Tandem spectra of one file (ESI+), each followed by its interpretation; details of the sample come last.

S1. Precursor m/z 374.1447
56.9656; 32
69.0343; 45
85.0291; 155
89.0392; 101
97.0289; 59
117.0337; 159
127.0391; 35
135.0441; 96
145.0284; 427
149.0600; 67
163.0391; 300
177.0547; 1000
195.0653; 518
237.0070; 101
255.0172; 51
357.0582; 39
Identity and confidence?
Peaks explained: 195.0653 C10H11O4+, 177.0547 C10H9O3+, 163.0391 C9H7O3+, 145.0284 C9H5O2+, 117.0337 C8H5O+, 85.0291 C4H5O2+. Tentatively COc1cc(C=CC(=O)O)ccc1OC1OC(CO)C(O)C(O)C1O or a related isomer (C16H20O9, [M+NH4]+). Class: Organooxygen compounds. Collision energy 27.5.
Chance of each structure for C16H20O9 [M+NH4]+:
COc1cc(C=CC(=O)O)ccc1OC1OC(CO)C(O)C(O)C1O, p=0.59
Feruloyl Hexoside, COc1cc(C=CC(=O)OC2OC(CO)C(O)C(O)C2O)ccc1O, p=0.12
something else, p=0.29

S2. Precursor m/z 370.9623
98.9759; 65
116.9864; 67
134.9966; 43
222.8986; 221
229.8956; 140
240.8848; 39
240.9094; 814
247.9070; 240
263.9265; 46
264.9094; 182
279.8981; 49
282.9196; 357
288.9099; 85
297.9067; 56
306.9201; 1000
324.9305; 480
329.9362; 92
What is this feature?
Reads as inorganic or metal-containing ion. Collision energy 27.5.

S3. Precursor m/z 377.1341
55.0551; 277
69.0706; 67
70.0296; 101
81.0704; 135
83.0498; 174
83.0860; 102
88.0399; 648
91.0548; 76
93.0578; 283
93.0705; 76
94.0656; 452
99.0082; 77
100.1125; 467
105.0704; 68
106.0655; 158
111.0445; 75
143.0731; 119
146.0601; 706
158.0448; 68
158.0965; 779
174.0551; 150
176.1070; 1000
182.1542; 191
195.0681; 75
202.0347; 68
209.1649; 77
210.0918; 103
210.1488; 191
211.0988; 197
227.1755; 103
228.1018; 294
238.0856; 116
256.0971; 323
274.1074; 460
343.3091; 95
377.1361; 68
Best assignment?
Losses from the precursor: C8H13NO5 to 174.0551. Formula candidates: C18H21N2O7+ 0.78. The first would be C18H20N2O7 as [M+H]+. Assuming C18H21N2O7+: assigned ions: 176.1070 C11H14NO+, 158.0965 C11H12N+. Collision energy 27.5.

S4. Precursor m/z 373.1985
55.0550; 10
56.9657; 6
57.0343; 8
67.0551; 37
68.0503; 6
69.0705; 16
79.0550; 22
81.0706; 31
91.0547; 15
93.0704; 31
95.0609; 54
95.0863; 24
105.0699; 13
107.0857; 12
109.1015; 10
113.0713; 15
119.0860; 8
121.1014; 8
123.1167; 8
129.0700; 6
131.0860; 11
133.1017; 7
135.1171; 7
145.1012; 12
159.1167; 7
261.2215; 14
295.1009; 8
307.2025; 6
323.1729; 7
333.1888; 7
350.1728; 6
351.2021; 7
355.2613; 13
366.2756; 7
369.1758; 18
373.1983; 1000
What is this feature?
Main product ions: 81.0706 C6H9+, 67.0551 C5H7+. C20H30NaO5+; most likely C20H30O5 as [M+Na]+. No structure assigned. Collision energy 27.5.

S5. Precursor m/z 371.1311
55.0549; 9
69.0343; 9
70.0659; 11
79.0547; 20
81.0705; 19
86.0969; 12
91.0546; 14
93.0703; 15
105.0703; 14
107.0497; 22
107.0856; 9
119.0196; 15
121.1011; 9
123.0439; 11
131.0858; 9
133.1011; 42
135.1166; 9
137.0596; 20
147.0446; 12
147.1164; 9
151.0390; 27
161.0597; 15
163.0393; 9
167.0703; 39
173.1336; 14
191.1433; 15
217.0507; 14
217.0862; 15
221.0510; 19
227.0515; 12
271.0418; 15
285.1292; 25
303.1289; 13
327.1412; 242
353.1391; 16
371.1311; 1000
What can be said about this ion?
Losses from the precursor: CO2 to 327.1412. Low-mass fragments fit 167.0703 C9H11O3+, 133.1011 C10H13+, 107.0497 C7H7O+, 105.0703 C8H9+, 93.0703 C7H9+, 91.0546 C7H7+, 79.0547 C6H7+. Collision energy 27.5.

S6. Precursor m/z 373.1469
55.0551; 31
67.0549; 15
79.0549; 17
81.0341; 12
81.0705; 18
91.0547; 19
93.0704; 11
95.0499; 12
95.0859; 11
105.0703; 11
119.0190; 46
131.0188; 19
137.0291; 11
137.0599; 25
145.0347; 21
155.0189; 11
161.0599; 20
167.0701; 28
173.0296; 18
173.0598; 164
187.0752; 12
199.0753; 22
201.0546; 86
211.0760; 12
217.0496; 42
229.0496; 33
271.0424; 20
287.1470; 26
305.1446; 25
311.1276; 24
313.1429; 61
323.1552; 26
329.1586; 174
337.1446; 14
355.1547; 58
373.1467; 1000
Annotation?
Losses from the precursor: CO2 to 329.1586, C3H2O3 to 287.1470. Low-mass fragments fit 137.0599 C8H9O2+, 105.0703 C8H9+, 95.0859 C7H11+, 93.0704 C7H9+, 91.0547 C7H7+. Collision energy 27.5.

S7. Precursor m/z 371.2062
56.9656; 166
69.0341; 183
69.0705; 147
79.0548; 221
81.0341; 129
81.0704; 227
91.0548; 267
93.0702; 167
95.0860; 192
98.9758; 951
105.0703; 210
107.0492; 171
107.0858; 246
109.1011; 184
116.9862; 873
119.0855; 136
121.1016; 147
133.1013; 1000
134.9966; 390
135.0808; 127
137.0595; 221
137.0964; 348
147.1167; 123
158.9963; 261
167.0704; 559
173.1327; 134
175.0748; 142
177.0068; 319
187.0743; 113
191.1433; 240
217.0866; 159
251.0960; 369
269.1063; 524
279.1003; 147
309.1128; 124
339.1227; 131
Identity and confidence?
Losses from the precursor: C6H12O6 to 191.1433. Low-mass fragments fit 167.0704 C9H11O3+, 137.0964 C9H13O+, 133.1013 C10H13+, 107.0858 C8H11+, 105.0703 C8H9+, 95.0860 C7H11+, 91.0548 C7H7+, 81.0704 C6H9+. Commonly read as 91.0548 (benzyl or tropylium), though other structures fit. Collision energy 27.5.

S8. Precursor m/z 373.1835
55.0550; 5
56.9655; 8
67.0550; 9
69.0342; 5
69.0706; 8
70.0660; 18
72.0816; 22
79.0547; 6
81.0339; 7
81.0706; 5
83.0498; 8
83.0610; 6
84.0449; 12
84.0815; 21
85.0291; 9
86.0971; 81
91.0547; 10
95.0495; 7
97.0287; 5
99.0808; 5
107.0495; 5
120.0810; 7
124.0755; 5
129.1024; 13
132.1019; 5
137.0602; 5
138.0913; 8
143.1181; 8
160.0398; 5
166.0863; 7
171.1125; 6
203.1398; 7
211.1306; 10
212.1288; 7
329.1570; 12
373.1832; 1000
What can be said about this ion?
Losses from the precursor: C6H10O5 to 211.1306. Low-mass fragments fit 143.1181 C7H15N2O+, 138.0913 C8H12NO+, 129.1024 C6H13N2O+, 120.0810 C8H10N+, 95.0495 C6H7O+, 91.0547 C7H7+, 84.0449 C4H6NO+, 81.0339 C5H5O+. Collision energy 27.5.

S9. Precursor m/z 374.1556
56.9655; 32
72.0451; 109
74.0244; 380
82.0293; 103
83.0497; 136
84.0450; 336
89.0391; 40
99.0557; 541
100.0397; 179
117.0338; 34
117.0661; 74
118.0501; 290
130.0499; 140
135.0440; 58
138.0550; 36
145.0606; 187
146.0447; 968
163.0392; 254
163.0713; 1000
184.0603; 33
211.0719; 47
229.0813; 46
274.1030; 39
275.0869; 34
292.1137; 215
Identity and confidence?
Peaks explained: 163.0713 C5H11N2O4+, 146.0447 C5H8NO4+. Best ion formula, uncertain: C15H24N3O8+. Collision energy 27.5.

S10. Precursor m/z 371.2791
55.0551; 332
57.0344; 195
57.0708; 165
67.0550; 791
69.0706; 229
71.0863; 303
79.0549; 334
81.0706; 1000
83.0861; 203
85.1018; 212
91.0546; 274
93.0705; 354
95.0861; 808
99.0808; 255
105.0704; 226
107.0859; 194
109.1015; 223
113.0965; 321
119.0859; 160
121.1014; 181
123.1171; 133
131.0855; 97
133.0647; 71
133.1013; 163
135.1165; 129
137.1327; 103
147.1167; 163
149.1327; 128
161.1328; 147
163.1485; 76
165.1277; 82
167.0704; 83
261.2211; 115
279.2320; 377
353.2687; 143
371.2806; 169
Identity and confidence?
Losses from the precursor: H2O to 353.2687. Fragment formulas: 95.0861 C7H11+, 81.0706 C6H9+. C21H39O5+; most likely C21H38O5 as [M+H]+. No structure assigned. Collision energy 27.5.

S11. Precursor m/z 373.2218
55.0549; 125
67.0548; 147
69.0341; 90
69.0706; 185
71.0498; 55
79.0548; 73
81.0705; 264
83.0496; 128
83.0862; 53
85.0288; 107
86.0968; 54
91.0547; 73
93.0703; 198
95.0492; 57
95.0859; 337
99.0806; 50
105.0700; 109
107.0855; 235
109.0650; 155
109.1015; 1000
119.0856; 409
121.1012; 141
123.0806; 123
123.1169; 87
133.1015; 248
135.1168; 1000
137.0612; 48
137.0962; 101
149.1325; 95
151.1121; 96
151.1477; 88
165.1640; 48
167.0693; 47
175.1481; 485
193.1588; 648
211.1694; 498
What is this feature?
Losses from the precursor: C6H10O5 to 211.1694, C6H12O6 to 193.1588. Peaks explained: 135.1168 C10H15+, 109.1015 C8H13+. C19H33O7+; most likely C19H32O7 as [M+H]+. No structure assigned. Class: Fatty Acyls. Collision energy 27.5.
Chance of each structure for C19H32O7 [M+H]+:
CC1=CC(=O)CC(C)(C)C1CCC(C)OC1OC(CO)C(O)C(O)C1O, p=0.12
something else, p=0.88

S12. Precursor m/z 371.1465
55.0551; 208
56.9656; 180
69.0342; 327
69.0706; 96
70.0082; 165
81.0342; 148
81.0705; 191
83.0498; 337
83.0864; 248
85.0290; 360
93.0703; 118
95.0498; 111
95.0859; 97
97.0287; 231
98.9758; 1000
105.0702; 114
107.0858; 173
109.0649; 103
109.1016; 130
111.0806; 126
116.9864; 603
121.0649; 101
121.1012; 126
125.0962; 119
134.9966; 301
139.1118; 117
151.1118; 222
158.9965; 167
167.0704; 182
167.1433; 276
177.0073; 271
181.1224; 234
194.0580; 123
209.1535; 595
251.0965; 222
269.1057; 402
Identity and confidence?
Low-mass fragments fit 167.1433 C11H19O+, 167.0704 C9H11O3+, 151.1118 C10H15O+, 121.1012 C9H13+, 111.0806 C7H11O+, 109.1016 C8H13+, 107.0858 C8H11+, 97.0287 C5H5O2+. Collision energy 27.5.

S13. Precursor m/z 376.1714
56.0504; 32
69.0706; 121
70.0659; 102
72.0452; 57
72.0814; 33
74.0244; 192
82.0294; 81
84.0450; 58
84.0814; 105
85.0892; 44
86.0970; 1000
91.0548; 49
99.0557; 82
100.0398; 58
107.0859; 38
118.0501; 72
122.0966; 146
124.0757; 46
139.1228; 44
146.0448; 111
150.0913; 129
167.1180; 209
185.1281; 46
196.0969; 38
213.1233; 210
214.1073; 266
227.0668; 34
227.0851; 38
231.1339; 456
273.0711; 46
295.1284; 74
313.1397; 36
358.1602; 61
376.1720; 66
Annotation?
Best ion formula, uncertain: C15H26N3O8+. This spectrum alone may not be enough to confirm it. Collision energy 27.5.

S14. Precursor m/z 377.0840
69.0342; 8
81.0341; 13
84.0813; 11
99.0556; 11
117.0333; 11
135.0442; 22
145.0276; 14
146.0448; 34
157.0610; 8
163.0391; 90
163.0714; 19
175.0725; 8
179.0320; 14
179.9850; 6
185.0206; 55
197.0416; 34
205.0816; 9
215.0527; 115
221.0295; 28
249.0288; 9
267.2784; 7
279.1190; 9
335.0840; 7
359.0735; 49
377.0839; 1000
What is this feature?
Losses from the precursor: H2O to 359.0735. Main product ions: 215.0527 C7H12NaO6+, 163.0391 C9H7O3+. [M+Na]+ of C16H18O9, probably Chlorogenic Acid, O=C(C=Cc1ccc(O)c(O)c1)OC1CC(O)(C(=O)O)CC(O)C1O. Class: Organooxygen compounds. Collision energy 27.5.
Chance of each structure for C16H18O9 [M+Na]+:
Chlorogenic Acid, O=C(C=Cc1ccc(O)c(O)c1)OC1CC(O)(C(=O)O)CC(O)C1O, p=0.71
Cryptochlorogenic acid, O=C(C=Cc1ccc(O)c(O)c1)OC1C(O)CC(O)(C(=O)O)CC1O, p=0.05
1-Caffeoylquinic acid, O=C(C=Cc1ccc(O)c(O)c1)OC1(C(=O)O)CC(O)C(O)C(O)C1, p=0.03
something else, p=0.21

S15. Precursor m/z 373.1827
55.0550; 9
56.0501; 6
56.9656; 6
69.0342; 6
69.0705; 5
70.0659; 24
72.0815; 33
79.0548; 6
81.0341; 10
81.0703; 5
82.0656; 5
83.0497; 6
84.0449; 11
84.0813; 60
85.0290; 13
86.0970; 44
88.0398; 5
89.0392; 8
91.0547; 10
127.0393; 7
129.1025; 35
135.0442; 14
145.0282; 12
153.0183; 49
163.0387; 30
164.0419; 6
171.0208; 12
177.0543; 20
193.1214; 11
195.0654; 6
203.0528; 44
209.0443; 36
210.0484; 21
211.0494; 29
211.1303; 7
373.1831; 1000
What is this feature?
Losses from the precursor: C6H10O5 to 211.1303. Low-mass fragments fit 129.1025 C6H13N2O+, 127.0393 C6H7O3+, 91.0547 C7H7+, 88.0398 C3H6NO2+, 84.0813 C5H10N+, 84.0449 C4H6NO+, 82.0656 C5H8N+, 81.0703 C6H9+. Commonly read as 91.0547 (benzyl or tropylium), 84.0813 (lysine or pipecolate immonium), 84.0449 (glutamate or glutamine fragment), though other structures fit. Collision energy 27.5.

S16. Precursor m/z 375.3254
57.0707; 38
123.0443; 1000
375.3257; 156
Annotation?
C25H43O2+; most likely C25H42O2 as [M+H]+. No structure assigned. Collision energy 27.5.
Chance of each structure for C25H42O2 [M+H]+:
2-nonadec-1-enylbenzene-1,3-diol, CCCCCCCCCCCCCCCCCC=Cc1c(O)cccc1O, p=0.13
2-nonadecylcyclohexa-2,5-diene-1,4-dione, CCCCCCCCCCCCCCCCCCCC1=CC(=O)C=CC1=O, p=0.03
something else, p=0.84

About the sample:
Species named by the depositors: Hemerocallis fulva
Acquired on: Q Exactive
Title: Reference metabolome of Hemerocallis fulva, several tissues, redundant spectra removed
